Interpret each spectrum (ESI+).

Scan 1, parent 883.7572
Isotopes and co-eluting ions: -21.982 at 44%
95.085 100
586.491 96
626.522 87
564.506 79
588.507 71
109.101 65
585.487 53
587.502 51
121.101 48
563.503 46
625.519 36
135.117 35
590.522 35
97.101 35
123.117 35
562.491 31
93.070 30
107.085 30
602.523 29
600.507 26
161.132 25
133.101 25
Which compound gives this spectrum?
Tentative composition C56H100NO6+. Retention time: 1238 s. Collision energy 30.

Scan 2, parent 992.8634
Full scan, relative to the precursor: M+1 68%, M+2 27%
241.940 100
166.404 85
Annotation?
Tentative composition C64H114NO6+. This scan alone may not settle the call. Some main peaks are unassigned, so the spectrum may be mixed. Retention time: 1238 s. Collision energy 30.

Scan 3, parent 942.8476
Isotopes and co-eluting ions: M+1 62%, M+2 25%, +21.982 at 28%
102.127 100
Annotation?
Tentative composition C60H112NO6+. This scan alone may not settle the call. Retention time: 1238 s. Collision energy 30.

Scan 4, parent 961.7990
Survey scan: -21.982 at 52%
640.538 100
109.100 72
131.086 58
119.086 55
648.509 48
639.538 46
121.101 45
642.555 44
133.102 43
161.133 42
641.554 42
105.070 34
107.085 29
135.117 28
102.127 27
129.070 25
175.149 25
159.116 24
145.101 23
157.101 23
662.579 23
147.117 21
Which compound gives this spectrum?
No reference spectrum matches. Formula: undetermined. Low-mass fragments fit 159.116 C12H15+, 157.101 C12H13+, 147.117 C11H15+, 145.101 C11H13+, 135.117 C10H15+, 129.070 C10H9+, 121.101 C9H13+, 119.086 C9H11+, 107.085 C8H11+, 105.070 C8H9+, 102.127 C6H16N+. Retention time: 1238 s. Collision energy 30.

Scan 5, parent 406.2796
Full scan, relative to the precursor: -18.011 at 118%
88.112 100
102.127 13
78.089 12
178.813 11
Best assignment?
Tentative composition C20H40NO7+. This ion alone may not settle the call. Retention time: 1239 s. Collision energy 30.
Peak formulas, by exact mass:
  102.127 C6H16N+
  88.112 C5H14N+

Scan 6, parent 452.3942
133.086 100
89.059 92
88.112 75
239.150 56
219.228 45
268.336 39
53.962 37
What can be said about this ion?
Tentative composition C24H54NO6+. Class: Organooxygen compounds. Retention time: 1239 s. Collision energy 30.

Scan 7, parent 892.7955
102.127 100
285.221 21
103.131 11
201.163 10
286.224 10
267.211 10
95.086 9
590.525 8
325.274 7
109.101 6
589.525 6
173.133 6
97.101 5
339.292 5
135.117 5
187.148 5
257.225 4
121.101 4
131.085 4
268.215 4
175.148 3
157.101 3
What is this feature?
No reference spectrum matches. Formula: undetermined. Low-mass fragments fit 173.133 C13H17+, 109.101 C8H13+, 102.127 C6H16N+, 97.101 C7H13+, 95.086 C7H11+. The spectrum may be mixed. Retention time: 1239 s. Collision energy 30.

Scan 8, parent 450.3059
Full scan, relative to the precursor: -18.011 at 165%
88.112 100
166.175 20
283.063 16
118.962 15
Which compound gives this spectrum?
Tentative composition C22H44NO8+. This ion alone may not settle the call. Retention time: 1239 s. Collision energy 30.
Peak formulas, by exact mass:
  88.112 C5H14N+

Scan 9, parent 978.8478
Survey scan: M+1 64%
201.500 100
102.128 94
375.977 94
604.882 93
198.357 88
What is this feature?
Tentative composition C63H112NO6+. Some main peaks are unassigned, so the spectrum may be mixed. Retention time: 1239 s. Collision energy 30.

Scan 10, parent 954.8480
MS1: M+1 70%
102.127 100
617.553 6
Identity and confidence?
Tentative composition C61H112NO6+. This scan alone may not settle the call. Retention time: 1239 s. Collision energy 30.

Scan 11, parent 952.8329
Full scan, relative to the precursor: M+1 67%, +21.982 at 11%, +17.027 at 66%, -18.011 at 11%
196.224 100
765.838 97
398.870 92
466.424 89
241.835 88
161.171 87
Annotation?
Tentative composition C61H110NO6+. Some main peaks are unassigned, so the spectrum may be mixed. Retention time: 1240 s. Collision energy 30.

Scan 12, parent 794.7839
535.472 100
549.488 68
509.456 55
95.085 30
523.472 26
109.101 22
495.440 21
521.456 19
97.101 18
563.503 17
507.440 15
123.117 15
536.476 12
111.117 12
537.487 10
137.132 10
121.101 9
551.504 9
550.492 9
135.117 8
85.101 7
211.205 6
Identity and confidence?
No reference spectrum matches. Formula: undetermined. Low-mass fragments fit 137.132 C10H17+, 135.117 C10H15+, 123.117 C9H15+, 121.101 C9H13+, 111.117 C8H15+, 109.101 C8H13+, 97.101 C7H13+, 95.085 C7H11+, 85.101 C6H13+. The spectrum may be mixed. Retention time: 1240 s. Collision energy 30.

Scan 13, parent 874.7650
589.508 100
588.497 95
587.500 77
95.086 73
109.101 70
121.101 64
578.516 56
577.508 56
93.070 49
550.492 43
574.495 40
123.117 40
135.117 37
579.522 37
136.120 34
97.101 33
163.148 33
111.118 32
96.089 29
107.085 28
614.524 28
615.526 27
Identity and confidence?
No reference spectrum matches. Formula: undetermined. Low-mass fragments fit 163.148 C12H19+, 123.117 C9H15+, 121.101 C9H13+, 109.101 C8H13+, 107.085 C8H11+, 97.101 C7H13+, 95.086 C7H11+, 93.070 C7H9+. Retention time: 1240 s. Collision energy 30.

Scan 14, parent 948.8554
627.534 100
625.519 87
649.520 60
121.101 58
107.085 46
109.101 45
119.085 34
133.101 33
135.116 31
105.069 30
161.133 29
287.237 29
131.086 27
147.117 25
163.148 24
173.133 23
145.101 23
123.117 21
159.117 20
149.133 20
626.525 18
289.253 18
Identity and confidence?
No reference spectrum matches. Formula: undetermined. Low-mass fragments fit 163.148 C12H19+, 159.117 C12H15+, 145.101 C11H13+, 135.116 C10H15+, 133.101 C10H13+, 131.086 C10H11+, 123.117 C9H15+, 121.101 C9H13+, 119.085 C9H11+, 109.101 C8H13+, 107.085 C8H11+, 105.069 C8H9+. The spectrum may be mixed. Retention time: 1240 s. Collision energy 30.

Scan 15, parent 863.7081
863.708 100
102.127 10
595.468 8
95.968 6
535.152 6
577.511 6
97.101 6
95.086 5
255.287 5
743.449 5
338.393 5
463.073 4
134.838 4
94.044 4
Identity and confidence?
Tentative composition C54H96NaO6+. This ion alone may not settle the call. The spectrum may be mixed. Retention time: 1240 s. Collision energy 30.

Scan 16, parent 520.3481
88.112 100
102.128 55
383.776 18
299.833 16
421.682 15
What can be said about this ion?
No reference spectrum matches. Formula candidates: C26H50NO9+ (59% of fragment height). Low-mass fragments fit 102.128 C6H16N+, 88.112 C5H14N+. Retention time: 1240 s. Collision energy 30.

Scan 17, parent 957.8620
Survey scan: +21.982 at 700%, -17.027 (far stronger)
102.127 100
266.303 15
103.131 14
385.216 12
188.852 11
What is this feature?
Tentative composition C60H113N2O6+. This ion alone may not settle the call. Retention time: 1240 s. Collision energy 30.
Peak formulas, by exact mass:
  102.127 C6H16N+

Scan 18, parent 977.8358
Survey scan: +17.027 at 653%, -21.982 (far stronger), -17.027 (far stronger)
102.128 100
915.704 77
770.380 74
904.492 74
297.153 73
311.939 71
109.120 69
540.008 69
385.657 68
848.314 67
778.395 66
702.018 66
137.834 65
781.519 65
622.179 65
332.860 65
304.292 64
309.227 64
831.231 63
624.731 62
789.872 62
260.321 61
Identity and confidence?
Tentative composition C63H110NO6+. What was isolated is the M+1 isotope of that ion. Retention time: 1240 s. Collision energy 30.

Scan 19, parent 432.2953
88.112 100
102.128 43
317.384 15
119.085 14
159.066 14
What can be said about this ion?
Tentative composition C22H42NO7+. Retention time: 1240 s. Collision energy 30.
Possible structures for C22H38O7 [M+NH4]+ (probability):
  0.14 Ascorbyl palmitate, CCCCCCCCCCCCCCCC(=O)OCC(O)C1OC(=O)C(O)=C1O
  0.86 other
Peak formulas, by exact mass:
  159.066 C7H11O4+
  119.085 C9H11+
  102.128 C6H16N+
  88.112 C5H14N+

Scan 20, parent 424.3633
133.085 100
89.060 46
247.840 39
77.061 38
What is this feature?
Likely Laureth-5, CCCCCCCCCCCCOCCOCCOCCOCCOCCO or a close isomer (C22H46O6, [M+NH4]+). Retention time: 1241 s. Collision energy 30.
Possible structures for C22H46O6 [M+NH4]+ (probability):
  0.28 Laureth-5, CCCCCCCCCCCCOCCOCCOCCOCCOCCO
  0.04 CCCCCCCCCCCCC(O)COCCOCCOCCOCCO
  0.68 other

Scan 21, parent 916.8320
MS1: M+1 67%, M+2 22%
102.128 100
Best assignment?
Tentative composition C58H110NO6+. Class: Glycerolipids. Retention time: 1241 s. Collision energy 30.

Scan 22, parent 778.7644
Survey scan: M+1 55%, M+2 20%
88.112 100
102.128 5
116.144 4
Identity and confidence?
Tentative composition C50H100NO4+. This scan alone may not settle the call. Retention time: 1241 s. Collision energy 30.

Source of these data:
Organism: Caenorhabditis elegans
MS platform: Thermo Orbitrap ID-X Tribrid
Sample metadata: medium: NGM plates with OP50, 51 mM NaCl; genotype: wild type; method: positive mode lipidomics, C18; material: whole worms (day 1 adults); time: day 1 adult; chromatography: Reversed phase; Thermo Accucore Vanquish C18+ UHPLC (100 x 2.1mm, 1.5um)
Dataset: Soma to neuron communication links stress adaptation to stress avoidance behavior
